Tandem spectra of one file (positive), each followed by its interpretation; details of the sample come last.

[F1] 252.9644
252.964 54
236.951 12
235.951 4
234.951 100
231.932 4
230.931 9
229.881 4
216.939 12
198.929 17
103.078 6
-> Reads as inorganic or metal-containing ion. Eluted at 0.8 min.

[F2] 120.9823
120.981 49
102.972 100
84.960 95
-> Reads as inorganic or metal-containing ion. A better scan would help confirm this. Eluted at 0.8 min.

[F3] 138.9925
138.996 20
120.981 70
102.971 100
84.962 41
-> Likely calcium adduct ion: CaCH7O5+. Eluted at 0.8 min.

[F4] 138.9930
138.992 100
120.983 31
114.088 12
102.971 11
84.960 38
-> Likely calcium adduct ion: CaCH7O5+. Eluted at 0.9 min.

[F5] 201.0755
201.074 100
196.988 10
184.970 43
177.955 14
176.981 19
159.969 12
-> Reads as inorganic or metal-containing ion. A better scan would help confirm this. Eluted at 0.9 min.

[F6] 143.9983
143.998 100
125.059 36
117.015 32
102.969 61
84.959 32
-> Reads as inorganic or metal-containing ion. A better scan would help confirm this. Eluted at 0.9 min.

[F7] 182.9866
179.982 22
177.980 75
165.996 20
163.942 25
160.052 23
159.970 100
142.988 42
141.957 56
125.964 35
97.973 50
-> Reads as inorganic or metal-containing ion. Eluted at 0.9 min.

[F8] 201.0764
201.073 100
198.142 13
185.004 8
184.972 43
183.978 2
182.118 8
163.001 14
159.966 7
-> Reads as inorganic or metal-containing ion. A better scan would help confirm this. Eluted at 0.9 min.

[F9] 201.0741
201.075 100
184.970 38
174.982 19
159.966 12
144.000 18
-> Reads as inorganic or metal-containing ion. A better scan would help confirm this. Eluted at 0.9 min.

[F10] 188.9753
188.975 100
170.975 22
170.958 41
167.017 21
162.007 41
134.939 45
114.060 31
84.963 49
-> Reads as inorganic or metal-containing ion. A better scan would help confirm this. Eluted at 0.9 min.

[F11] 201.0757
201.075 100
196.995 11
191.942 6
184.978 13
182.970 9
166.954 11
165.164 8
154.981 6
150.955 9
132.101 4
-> Reads as inorganic or metal-containing ion. A better scan would help confirm this. Eluted at 0.9 min.

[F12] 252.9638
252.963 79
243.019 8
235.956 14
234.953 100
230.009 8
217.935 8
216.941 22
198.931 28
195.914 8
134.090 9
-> Reads as inorganic or metal-containing ion. Eluted at 1.0 min.

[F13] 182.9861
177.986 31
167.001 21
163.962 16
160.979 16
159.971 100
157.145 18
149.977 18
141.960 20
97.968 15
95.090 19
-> Reads as inorganic or metal-containing ion. A better scan would help confirm this. Eluted at 1.0 min.

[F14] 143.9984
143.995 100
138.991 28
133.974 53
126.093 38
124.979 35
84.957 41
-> Reads as inorganic or metal-containing ion. A better scan would help confirm this. Eluted at 1.0 min.

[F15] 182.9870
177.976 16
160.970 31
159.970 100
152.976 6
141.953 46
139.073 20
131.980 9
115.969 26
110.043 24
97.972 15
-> Reads as inorganic or metal-containing ion. A better scan would help confirm this. Eluted at 1.0 min.

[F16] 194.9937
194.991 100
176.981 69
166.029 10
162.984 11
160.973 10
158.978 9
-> Reads as inorganic or metal-containing ion. A better scan would help confirm this. Eluted at 1.1 min.

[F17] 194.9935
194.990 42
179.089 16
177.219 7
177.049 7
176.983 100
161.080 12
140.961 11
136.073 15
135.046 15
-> Reads as inorganic or metal-containing ion. Eluted at 1.1 min.

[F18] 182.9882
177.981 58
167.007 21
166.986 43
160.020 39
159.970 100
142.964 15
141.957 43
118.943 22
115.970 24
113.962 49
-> Reads as inorganic or metal-containing ion. A better scan would help confirm this. Eluted at 1.1 min.

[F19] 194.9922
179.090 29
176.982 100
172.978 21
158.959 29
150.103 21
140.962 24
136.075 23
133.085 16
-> Best ion formula, uncertain: C6H4NaO6+. A better scan would help confirm this. Eluted at 1.1 min.

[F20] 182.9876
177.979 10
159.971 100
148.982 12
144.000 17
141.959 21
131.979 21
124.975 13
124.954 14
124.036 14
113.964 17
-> Reads as inorganic or metal-containing ion. Eluted at 1.1 min.

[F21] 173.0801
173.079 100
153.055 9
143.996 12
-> Best ion formula, uncertain: C6H14NaO4+. Another ion of the same compound would help confirm this. Eluted at 1.2 min.

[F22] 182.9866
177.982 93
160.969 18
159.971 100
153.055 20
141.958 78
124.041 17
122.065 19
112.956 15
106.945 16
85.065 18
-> Reads as inorganic or metal-containing ion. Eluted at 1.2 min.

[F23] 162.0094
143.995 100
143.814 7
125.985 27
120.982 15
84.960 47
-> Reads as inorganic or metal-containing ion. Eluted at 1.3 min.

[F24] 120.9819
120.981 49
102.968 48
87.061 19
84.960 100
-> Reads as inorganic or metal-containing ion. Eluted at 1.4 min.

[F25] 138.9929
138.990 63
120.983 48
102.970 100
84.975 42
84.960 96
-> Likely calcium adduct ion: CaCH7O5+. Eluted at 1.4 min.

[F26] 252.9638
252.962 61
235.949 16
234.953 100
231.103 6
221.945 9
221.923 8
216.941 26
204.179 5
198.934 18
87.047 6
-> Reads as inorganic or metal-containing ion. Eluted at 1.4 min.

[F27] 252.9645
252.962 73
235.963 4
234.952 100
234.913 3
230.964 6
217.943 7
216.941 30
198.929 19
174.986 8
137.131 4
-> Reads as inorganic or metal-containing ion. Eluted at 1.4 min.

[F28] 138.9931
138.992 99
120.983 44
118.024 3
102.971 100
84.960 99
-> Likely calcium adduct ion: CaCH7O5+. Eluted at 1.4 min.

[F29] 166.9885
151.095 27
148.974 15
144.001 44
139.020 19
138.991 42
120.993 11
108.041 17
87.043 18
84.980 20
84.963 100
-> Reads as inorganic or metal-containing ion. A better scan would help confirm this. Eluted at 1.5 min.

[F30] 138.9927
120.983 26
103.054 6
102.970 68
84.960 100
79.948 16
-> Likely calcium adduct ion: CaCH7O5+. Eluted at 1.5 min.

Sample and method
Species: Homo sapiens
Mass spectrometer: maXis
Material: facial skin swab
Clinical group: healthy
Extract: ethanol-water 1:1
Method: C18 reverse phase, ESI positive, maXis
Project: Shiseido skin samples
